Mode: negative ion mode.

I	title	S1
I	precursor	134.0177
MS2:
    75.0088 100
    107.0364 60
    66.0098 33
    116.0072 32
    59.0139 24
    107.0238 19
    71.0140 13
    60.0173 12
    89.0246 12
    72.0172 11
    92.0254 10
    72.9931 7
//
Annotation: Composition C4H5O5-; not identified further. What was isolated is the M+1 isotope of that ion. The spectrum may be mixed. Retention time: 5.7 min. Energy setting: 40.

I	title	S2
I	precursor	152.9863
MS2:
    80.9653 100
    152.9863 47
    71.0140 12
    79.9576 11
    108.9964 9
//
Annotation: [M-H]- of C3H6O5S; best candidate, uncertain: 3-Sulfopropanoic acid, O=C(O)CCS(=O)(=O)O. Retention time: 5.7 min. Energy setting: 40.
Structure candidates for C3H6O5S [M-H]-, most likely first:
- 3-Sulfopropanoic acid, O=C(O)CCS(=O)(=O)O, p=58%
- 3-hydroxy-2-oxopropane-1-sulfonic acid, O=C(CO)CS(=O)(=O)O, p=5%
- other, p=37%
Annotated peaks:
- 71.0140: C3H3O2- (H2O3S lost)
- 80.9653: HO3S- (C3H4O2 lost)
- 108.9964: C2H5O3S- (CO2 lost)
- 152.9863: C3H5O5S- precursor

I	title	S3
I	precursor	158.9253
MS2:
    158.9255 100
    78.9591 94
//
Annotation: Likely inorganic or metal-containing ion. Retention time: 5.7 min. Energy setting: 40.

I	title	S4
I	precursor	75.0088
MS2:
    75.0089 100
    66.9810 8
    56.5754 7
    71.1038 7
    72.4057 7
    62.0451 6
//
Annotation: Best ion formula, uncertain: C2H3O3-. Retention time: 5.7 min. Energy setting: 40.

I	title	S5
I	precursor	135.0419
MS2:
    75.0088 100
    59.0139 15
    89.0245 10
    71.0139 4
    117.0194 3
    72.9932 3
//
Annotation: Best ion formula, uncertain: C4H3N6-. The call may need more than this one scan. Some main peaks are unassigned, so the spectrum may be mixed. The spectrum may be mixed. Retention time: 5.7 min. Energy setting: 40.

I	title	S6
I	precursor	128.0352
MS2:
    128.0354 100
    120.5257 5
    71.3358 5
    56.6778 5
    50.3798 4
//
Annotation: Composition C5H6NO3-; not identified further. This scan alone may not settle the call. Retention time: 5.8 min. Energy setting: 20.

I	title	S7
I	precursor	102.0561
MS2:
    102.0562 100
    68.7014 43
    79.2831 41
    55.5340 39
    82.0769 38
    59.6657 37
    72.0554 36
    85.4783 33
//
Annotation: Best ion formula, uncertain: C4H8NO2-. This scan alone may not settle the call. Some main peaks are unassigned, so the spectrum may be mixed. Retention time: 5.7 min. Energy setting: 50.

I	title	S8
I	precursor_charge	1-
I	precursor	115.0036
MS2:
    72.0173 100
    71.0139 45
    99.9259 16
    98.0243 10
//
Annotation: Composition C4H3O4-; not identified further. Some main peaks are unassigned, so the spectrum may be mixed. Retention time: 5.7 min. Energy setting: 40.

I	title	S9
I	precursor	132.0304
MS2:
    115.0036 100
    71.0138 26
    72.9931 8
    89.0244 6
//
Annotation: Precursor loses NH3 to 115.0036. Small ions: 115.0036 C4H3O4-, 89.0244 C3H5O3-, 72.9931 C2HO3-, 71.0138 C3H3O2-. Retention time: 5.8 min. Energy setting: 20.

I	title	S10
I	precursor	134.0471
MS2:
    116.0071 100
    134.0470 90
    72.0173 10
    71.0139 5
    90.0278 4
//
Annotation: Best ion formula, uncertain: C5H4N5-. The spectrum may be mixed. Retention time: 5.8 min. Energy setting: 10.

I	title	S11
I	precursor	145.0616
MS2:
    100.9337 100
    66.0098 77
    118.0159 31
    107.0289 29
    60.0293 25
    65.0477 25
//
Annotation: Best ion formula, uncertain: C5H9N2O3-. This scan alone may not settle the call. Retention time: 5.8 min. Energy setting: 30.

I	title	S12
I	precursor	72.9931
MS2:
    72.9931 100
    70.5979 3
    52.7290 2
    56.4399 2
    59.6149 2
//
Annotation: Composition C2HO3-; not identified further. This ion alone may not settle the call. Retention time: 5.7 min. Energy setting: 30.

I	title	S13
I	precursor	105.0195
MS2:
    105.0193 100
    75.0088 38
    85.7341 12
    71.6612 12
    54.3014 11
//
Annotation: Composition C3H5O4-; not identified further. This scan alone may not settle the call. Retention time: 5.8 min. Energy setting: 30.
Annotated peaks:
- 75.0088: C2H3O3- (CH2O lost)
- 105.0193: C3H5O4- precursor

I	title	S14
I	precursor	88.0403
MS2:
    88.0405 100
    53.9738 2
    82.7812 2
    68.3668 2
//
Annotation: Best ion formula, uncertain: C3H6NO2-. This scan alone may not settle the call. Retention time: 5.7 min. Energy setting: 40.

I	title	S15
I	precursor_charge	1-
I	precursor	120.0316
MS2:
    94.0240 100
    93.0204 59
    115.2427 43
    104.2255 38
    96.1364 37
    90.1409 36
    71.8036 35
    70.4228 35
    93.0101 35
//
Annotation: C4H2N5-; most likely C4H3N5 as [M-H]-. No structure assigned. Some main peaks are unassigned, so the spectrum may be mixed. Retention time: 5.7 min. Energy setting: 40.

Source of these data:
Mass spectrometer: Thermo Orbitrap Exploris 120
Run type: pooled QC
Sample: chromatography: HILIC; Premier ZHILIC column (2.1 × 100 mm, 1.7 μm); material: Colon
Data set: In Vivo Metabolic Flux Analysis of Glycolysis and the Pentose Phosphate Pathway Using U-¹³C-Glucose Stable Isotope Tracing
